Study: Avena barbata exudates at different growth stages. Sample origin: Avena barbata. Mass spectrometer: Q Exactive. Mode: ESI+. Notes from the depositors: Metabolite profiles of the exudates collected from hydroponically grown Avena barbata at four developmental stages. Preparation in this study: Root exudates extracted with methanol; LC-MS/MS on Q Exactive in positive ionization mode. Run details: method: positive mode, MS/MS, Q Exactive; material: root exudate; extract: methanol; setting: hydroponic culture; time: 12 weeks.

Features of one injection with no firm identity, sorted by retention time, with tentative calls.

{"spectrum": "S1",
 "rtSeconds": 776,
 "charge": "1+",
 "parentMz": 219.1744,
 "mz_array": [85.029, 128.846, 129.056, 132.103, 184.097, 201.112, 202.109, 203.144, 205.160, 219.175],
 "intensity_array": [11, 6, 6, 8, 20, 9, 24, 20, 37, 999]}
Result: Unassigned.

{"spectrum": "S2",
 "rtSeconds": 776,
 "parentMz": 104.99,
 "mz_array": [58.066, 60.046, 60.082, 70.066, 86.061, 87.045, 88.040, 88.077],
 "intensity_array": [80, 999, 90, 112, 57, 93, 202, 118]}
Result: No annotation.

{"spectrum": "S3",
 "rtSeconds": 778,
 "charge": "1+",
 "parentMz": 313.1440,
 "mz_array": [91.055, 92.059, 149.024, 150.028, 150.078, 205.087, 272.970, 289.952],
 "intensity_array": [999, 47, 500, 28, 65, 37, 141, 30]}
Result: Small ions: 150.078 C6H8N5+, 91.055 C7H7+. Commonly read as 91.055 (benzyl or tropylium), though other structures fit. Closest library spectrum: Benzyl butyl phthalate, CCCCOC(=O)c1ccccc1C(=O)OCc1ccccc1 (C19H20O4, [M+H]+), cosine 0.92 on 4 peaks; too weak to name it.
